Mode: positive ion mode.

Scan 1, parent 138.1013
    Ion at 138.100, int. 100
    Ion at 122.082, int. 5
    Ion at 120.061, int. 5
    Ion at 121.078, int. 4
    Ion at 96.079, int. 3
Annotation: Ion formula C7H12N3+; adduct and structure open. This scan alone may not settle the call. It comes off at 875 s.

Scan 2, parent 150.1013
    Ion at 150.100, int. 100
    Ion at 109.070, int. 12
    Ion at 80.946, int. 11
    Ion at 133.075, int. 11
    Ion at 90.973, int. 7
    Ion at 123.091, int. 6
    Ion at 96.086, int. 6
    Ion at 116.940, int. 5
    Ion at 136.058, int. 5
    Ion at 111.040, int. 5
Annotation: Tentative composition C8H12N3+. This scan alone may not settle the call. It comes off at 874 s.

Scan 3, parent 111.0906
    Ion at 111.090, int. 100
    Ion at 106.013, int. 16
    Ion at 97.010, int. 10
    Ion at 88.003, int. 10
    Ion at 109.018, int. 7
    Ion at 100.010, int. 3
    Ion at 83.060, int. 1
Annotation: Tentative composition C6H11N2+. It comes off at 875 s.

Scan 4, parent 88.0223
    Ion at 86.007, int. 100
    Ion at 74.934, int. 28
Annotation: Tentative composition C3H6NS+. This scan alone may not settle the call. It comes off at 882 s.

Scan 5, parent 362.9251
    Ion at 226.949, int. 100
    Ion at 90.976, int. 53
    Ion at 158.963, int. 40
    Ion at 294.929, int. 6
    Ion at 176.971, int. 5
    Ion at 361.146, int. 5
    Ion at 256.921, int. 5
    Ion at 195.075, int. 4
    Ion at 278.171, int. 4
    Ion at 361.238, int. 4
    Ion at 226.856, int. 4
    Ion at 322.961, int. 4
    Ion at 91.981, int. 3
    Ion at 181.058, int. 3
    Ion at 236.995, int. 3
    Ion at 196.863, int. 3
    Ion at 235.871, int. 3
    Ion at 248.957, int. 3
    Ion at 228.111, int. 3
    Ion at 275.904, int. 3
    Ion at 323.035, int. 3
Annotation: Likely inorganic or metal-containing ion. Estimated probability 0.80. It comes off at 873 s.

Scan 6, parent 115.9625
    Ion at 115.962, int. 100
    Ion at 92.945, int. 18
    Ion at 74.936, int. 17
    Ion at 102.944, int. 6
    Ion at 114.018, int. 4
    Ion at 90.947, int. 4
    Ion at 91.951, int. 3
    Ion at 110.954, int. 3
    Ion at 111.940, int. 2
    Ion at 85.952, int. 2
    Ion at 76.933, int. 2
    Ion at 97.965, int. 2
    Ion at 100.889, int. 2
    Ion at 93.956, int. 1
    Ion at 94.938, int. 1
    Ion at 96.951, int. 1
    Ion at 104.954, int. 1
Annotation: Likely inorganic or metal-containing ion. This scan alone may not settle the call. Estimated probability 0.77. It comes off at 882 s.

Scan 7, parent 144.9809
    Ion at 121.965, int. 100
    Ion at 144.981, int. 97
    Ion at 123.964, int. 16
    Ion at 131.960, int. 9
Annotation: Likely inorganic or metal-containing ion. This scan alone may not settle the call. Estimated probability 0.78. It comes off at 874 s.

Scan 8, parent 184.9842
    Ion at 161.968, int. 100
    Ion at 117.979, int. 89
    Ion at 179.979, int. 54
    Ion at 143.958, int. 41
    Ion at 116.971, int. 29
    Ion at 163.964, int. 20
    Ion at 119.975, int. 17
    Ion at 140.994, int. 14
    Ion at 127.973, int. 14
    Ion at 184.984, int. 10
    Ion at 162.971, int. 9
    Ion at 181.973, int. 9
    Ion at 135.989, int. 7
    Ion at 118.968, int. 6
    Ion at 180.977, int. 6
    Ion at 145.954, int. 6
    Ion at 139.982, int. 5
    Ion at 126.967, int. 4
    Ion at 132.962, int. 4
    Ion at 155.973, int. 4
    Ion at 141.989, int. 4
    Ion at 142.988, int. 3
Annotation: Likely inorganic or metal-containing ion. Estimated probability 0.80. It comes off at 879 s.

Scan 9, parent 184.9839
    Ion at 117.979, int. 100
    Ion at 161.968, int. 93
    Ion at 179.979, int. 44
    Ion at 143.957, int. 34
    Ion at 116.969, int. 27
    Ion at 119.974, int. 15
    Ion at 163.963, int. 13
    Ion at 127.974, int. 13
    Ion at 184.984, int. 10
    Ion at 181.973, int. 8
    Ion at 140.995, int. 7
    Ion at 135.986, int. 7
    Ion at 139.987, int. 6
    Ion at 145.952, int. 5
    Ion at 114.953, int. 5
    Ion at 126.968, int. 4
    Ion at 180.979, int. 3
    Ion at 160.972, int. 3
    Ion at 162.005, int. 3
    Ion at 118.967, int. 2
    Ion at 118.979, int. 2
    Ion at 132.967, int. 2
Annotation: Likely inorganic or metal-containing ion. Estimated probability 0.80. It comes off at 880 s.

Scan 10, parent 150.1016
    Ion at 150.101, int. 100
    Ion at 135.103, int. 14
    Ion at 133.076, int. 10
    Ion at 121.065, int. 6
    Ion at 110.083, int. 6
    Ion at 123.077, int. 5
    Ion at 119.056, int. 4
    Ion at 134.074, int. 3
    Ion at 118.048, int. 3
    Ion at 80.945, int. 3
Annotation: Tentative composition C8H12N3+. This scan alone may not settle the call. It comes off at 875 s.

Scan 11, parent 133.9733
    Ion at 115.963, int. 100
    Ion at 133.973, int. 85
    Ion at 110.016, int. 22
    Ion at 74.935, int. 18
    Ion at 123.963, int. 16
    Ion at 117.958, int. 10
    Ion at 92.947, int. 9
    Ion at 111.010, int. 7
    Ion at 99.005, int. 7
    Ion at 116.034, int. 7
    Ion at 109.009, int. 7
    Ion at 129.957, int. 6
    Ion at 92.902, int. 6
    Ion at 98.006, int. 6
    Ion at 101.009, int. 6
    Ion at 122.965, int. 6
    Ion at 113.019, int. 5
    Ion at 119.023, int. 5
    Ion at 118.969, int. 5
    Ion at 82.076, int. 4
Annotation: Likely inorganic or metal-containing ion. Estimated probability 0.80. It comes off at 879 s.

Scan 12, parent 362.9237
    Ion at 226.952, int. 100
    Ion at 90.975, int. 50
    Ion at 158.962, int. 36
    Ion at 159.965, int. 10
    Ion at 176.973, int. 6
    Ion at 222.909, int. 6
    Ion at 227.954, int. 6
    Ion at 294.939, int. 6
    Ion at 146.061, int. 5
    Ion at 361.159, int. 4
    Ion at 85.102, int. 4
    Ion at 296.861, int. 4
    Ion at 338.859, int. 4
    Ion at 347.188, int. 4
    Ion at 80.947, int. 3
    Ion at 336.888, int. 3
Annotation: Likely inorganic or metal-containing ion. Estimated probability 0.80. It comes off at 877 s.

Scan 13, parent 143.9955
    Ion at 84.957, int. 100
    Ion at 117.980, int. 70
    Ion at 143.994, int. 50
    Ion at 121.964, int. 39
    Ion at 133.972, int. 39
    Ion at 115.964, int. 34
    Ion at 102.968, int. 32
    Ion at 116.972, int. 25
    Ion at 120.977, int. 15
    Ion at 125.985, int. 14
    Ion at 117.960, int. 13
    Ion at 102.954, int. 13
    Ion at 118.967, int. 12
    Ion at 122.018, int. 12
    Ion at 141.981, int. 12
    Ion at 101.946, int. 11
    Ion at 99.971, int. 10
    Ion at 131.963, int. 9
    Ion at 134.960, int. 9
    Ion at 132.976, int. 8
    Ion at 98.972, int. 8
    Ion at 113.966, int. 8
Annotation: Likely inorganic or metal-containing ion. Estimated probability 0.80. It comes off at 881 s.

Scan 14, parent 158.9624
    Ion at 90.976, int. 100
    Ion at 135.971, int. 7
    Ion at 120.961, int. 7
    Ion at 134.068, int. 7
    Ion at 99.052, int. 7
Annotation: Reads as salt cluster ion (C2H2O4Na3+). This scan alone may not settle the call. Estimated probability 0.95. It comes off at 877 s.

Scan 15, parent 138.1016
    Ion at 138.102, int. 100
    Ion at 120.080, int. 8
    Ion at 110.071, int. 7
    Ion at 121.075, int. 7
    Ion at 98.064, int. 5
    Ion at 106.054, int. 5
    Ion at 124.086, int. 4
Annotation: Ion formula C7H12N3+; adduct and structure open. This scan alone may not settle the call. It comes off at 872 s.

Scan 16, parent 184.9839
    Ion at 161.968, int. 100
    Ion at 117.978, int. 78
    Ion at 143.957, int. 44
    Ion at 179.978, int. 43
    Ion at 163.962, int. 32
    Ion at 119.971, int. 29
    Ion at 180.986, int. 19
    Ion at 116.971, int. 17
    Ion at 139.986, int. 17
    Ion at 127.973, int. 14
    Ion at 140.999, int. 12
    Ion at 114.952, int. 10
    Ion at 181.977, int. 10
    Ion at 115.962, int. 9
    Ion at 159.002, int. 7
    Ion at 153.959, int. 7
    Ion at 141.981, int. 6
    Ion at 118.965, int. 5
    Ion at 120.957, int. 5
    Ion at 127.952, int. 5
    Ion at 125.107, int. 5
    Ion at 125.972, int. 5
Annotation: Likely inorganic or metal-containing ion. Estimated probability 0.80. It comes off at 878 s.

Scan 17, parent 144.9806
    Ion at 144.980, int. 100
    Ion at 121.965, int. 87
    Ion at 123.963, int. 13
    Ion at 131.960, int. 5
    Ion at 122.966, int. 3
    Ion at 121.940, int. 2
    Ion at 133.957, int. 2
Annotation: Likely inorganic or metal-containing ion. Estimated probability 0.80. It comes off at 873 s.

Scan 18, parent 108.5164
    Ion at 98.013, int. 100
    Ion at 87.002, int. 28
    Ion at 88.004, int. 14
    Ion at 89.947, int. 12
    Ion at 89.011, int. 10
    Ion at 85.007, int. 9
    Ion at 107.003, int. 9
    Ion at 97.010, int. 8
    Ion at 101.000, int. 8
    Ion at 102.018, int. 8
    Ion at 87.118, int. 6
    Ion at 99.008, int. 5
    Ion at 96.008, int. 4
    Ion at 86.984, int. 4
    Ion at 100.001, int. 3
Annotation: No confident formula. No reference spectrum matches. It comes off at 879 s.

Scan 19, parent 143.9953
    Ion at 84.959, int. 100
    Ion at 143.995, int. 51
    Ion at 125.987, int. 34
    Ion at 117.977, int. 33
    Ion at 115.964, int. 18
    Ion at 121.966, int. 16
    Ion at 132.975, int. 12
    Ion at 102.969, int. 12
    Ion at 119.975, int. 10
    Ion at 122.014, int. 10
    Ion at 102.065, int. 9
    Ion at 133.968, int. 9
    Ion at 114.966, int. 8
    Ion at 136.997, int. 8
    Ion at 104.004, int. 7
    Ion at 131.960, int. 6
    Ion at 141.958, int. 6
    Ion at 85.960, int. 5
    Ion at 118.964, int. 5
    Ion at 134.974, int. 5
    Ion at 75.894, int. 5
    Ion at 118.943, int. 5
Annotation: Likely inorganic or metal-containing ion. Estimated probability 0.80. It comes off at 883 s.

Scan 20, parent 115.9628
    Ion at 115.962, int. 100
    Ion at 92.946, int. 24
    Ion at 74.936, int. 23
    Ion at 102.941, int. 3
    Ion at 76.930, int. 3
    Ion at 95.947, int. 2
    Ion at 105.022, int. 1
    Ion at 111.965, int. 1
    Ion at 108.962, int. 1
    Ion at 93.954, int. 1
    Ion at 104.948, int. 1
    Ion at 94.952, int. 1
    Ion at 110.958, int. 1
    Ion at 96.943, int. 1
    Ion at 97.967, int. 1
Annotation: Likely inorganic or metal-containing ion. This scan alone may not settle the call. Estimated probability 0.78. It comes off at 880 s.

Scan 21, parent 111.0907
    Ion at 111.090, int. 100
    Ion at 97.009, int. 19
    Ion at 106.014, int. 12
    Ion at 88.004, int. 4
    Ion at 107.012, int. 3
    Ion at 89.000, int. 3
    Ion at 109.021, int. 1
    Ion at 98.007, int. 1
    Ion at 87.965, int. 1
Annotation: Tentative composition C6H11N2+. This scan alone may not settle the call. It comes off at 876 s.

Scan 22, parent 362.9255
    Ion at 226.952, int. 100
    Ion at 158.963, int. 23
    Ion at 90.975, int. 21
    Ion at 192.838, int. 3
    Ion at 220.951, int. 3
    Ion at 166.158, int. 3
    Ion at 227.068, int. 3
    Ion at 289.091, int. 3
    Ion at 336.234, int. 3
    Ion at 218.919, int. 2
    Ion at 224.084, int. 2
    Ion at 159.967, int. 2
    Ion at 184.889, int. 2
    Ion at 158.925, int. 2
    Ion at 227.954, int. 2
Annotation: Likely inorganic or metal-containing ion. Estimated probability 0.80. It comes off at 875 s.

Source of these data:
Organism or sample type: Citrus sinensis
Acquired on: maXis 4G
Study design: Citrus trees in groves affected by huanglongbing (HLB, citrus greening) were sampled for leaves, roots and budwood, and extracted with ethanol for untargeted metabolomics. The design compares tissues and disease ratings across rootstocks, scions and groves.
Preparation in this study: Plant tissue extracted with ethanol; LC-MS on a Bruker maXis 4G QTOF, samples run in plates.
This injection: health: Sick; strain: Parson Brown; genotype: rootstock: Sour Orange; material: Budwood; hlb disease rating: 3
Study: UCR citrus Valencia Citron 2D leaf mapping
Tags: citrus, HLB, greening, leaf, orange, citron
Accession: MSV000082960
